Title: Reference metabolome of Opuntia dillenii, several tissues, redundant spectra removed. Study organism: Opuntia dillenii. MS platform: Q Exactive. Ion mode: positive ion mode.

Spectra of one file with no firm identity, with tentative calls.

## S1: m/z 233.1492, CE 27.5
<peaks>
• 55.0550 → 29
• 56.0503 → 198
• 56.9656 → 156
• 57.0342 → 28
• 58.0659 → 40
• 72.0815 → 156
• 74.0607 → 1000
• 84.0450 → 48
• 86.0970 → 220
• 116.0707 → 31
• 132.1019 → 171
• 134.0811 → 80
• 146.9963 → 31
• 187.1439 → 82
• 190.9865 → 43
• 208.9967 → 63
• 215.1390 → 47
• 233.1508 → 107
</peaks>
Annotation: C10H21N2O4+; most likely C10H20N2O4 as [M+H]+. No structure assigned. Likely class: Carboxylic acids and derivatives. Estimated probability 0.95.
Structure candidates for C10H20N2O4 [M+H]+, most likely first: Threonylleucine, CC(C)CC(NC(=O)C(N)C(C)O)C(=O)O 0.30 | Thr-Ile, CCC(C)C(NC(=O)C(N)C(C)O)C(=O)O 0.10 | other 0.60

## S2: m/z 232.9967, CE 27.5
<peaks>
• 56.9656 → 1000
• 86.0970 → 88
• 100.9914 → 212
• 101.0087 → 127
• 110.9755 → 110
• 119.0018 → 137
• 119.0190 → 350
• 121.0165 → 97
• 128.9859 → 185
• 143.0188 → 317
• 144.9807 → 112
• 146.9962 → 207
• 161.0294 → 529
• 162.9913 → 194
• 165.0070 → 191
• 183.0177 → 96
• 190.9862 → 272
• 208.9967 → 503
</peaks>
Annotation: Losses from the precursor: C2H2O to 190.9862, C3H2O3 to 146.9962, C6H8O6 to 56.9656.

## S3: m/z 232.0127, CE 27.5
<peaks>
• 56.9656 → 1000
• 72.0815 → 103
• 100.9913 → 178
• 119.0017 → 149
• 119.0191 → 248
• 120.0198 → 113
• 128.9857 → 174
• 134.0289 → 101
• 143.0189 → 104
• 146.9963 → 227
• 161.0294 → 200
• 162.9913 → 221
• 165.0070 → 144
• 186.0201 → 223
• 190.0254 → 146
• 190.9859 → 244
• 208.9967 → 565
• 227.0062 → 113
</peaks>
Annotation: No confident match or formula.

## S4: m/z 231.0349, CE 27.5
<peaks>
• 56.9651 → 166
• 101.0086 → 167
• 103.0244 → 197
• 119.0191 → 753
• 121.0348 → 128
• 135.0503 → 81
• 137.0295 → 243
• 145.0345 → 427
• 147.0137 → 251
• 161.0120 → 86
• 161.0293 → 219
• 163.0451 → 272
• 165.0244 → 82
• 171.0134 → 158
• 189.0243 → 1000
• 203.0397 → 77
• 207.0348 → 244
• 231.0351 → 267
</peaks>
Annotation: Losses from the precursor: C2H2O to 189.0243, C2H4O2 to 171.0134, C3H2O3 to 145.0345.

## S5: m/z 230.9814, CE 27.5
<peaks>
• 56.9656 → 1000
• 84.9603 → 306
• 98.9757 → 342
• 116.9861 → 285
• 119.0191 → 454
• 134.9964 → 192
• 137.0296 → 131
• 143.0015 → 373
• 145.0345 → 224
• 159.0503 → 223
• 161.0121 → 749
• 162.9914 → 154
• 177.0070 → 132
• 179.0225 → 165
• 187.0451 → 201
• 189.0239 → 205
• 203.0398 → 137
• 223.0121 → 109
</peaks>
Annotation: Not annotated.

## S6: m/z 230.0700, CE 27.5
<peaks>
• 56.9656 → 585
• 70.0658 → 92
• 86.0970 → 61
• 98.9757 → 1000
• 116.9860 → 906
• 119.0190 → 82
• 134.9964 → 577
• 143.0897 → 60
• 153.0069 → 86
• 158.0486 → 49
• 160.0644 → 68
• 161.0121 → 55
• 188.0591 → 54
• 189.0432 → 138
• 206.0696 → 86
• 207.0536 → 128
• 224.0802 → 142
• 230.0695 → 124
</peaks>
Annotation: Likely calcium adduct ion: CaC8H16NO4+. Estimated probability 0.90.

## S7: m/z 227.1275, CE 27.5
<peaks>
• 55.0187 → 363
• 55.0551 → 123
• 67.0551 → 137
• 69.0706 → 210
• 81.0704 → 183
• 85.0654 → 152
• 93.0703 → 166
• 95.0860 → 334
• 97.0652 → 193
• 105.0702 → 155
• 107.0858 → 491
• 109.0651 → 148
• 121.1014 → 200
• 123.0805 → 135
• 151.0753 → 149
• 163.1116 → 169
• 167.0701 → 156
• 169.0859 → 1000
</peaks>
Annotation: Losses from the precursor: CH2O2 + H2O to 163.1116, C5H8O4 to 95.0860, C6H10O4 to 81.0704. C12H19O4+; most likely C12H18O4 as [M+H]+. No structure assigned. Estimated probability 0.89.

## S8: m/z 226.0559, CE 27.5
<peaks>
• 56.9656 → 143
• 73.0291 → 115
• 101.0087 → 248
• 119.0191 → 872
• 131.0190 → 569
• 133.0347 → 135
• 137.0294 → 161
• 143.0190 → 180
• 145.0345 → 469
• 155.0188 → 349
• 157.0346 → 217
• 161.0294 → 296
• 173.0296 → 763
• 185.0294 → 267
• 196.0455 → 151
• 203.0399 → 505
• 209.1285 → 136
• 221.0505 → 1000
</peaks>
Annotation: Losses from the precursor: CH2O to 196.0455.

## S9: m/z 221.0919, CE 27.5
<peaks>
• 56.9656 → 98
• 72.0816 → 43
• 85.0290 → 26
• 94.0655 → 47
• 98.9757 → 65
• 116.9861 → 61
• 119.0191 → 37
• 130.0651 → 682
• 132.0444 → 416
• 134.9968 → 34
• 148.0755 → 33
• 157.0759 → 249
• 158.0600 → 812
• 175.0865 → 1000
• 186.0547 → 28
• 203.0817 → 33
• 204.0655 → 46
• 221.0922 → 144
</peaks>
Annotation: Losses from the precursor: CH2O2 to 175.0865, CH2O2 + H2O to 157.0759. Tentatively Oxindolylalanine, NC(CC1C(=O)Nc2ccccc21)C(=O)O (C11H12N2O3, [M+H]+). Estimated probability 0.62.
Structure candidates for C11H12N2O3 [M+H]+, most likely first: Oxindolylalanine, NC(CC1C(=O)Nc2ccccc21)C(=O)O 0.62 | O=C(O)C1CC2c3ccccc3NOC2N1 0.04 | 2-(3-amino-2-oxo-3,4-dihydro-1H-quinolin-4-yl)acetic acid, NC1C(=O)Nc2ccccc2C1CC(=O)O 0.04 | O=C(O)C1CC2(O)c3ccccc3NC2N1 0.03 | other 0.27

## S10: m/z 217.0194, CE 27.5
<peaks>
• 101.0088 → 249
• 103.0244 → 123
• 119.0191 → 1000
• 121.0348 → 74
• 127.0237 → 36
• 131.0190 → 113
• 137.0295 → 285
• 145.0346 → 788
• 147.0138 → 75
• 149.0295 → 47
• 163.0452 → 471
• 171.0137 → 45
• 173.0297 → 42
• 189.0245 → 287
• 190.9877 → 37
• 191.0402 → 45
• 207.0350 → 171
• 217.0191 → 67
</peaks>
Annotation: Losses from the precursor: CO to 189.0245, C3H2O3 to 131.0190.

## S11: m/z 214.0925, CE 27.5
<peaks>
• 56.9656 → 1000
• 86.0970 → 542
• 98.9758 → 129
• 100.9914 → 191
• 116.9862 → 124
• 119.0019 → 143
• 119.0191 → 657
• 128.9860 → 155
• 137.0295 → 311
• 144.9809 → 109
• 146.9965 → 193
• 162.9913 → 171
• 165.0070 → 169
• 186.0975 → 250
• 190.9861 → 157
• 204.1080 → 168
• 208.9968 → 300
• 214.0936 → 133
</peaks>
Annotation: Losses from the precursor: CO to 186.0975.

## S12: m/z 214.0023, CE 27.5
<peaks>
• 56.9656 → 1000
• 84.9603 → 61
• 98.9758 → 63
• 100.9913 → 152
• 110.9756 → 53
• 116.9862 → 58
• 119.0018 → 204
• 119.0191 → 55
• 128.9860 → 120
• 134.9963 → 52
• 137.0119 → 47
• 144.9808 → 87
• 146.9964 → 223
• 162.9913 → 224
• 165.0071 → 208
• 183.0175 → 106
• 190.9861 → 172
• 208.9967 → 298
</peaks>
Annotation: Likely calcium adduct ion: CaC6H8NO5+. Estimated probability 0.94.

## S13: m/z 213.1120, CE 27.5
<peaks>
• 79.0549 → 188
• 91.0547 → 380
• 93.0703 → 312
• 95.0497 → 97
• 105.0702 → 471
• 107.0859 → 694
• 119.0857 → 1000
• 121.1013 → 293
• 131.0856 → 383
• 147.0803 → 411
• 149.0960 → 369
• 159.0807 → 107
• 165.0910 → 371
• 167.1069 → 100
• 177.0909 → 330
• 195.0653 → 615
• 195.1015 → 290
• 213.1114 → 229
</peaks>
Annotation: Losses from the precursor: H2O to 195.1015, 2 H2O to 177.0909, 3 H2O to 159.0807, CH2O2 + H2O to 149.0960. C11H17O4+; most likely C11H16O4 as [M+H]+. No structure assigned. Estimated probability 0.89.

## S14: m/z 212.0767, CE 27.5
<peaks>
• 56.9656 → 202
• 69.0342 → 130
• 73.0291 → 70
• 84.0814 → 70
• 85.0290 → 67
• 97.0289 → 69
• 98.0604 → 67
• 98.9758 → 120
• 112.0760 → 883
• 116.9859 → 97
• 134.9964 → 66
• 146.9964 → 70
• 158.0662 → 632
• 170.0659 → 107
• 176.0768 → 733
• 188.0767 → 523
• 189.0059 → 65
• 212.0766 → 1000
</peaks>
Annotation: Losses from the precursor: C2H2O to 170.0659.

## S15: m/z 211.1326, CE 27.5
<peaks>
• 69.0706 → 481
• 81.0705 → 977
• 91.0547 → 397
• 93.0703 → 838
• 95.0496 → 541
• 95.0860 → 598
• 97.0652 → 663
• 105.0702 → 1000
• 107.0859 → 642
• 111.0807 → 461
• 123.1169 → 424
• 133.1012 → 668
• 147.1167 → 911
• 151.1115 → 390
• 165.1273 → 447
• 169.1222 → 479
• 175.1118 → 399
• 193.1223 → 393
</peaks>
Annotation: Losses from the precursor: 2 H2O to 175.1118, C2H2O to 169.1222, CH2O2 to 165.1273, CH2O2 + H2O to 147.1167. Tentatively the lipid FA 12:2;O2 (C12H20O4, [M+H-H2O]+). Estimated probability 0.56.
